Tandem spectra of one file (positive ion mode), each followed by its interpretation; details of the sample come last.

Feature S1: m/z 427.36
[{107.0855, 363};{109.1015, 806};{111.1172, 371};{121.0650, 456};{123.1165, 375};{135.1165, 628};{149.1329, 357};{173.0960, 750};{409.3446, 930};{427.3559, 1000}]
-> By mass alone: 149.1329 C11H17+, 135.1165 C10H15+, 123.1165 C9H15+, 121.0650 C8H9O+, 111.1172 C8H15+, 109.1015 C8H13+, 107.0855 C8H11+. Formula: undetermined. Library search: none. Elutes at 8.1 min.

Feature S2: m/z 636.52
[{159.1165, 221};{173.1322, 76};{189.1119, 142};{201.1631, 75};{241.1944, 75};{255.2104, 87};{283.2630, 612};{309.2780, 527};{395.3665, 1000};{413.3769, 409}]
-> By mass alone: 173.1322 C13H17+, 159.1165 C12H15+. Formula: undetermined. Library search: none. Elutes at 8.1 min.

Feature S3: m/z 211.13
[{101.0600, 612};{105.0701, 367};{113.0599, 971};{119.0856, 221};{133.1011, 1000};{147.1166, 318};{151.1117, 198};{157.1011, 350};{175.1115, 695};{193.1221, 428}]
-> By mass alone: 101.0600 C5H9O2+. Formula: undetermined. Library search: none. Elutes at 8.0 min.

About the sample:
Organisms in the study include: Homo sapiens, Felis catus
Acquired on: qExactive
Study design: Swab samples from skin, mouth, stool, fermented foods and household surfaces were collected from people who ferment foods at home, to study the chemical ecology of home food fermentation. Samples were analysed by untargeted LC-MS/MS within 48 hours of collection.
Sample metadata: extract: 70% methanol swab extract; method: C18 reversed phase, positive mode, QExactive, data-dependent MS/MS
Study: Fermentation Festival Samples GNPS
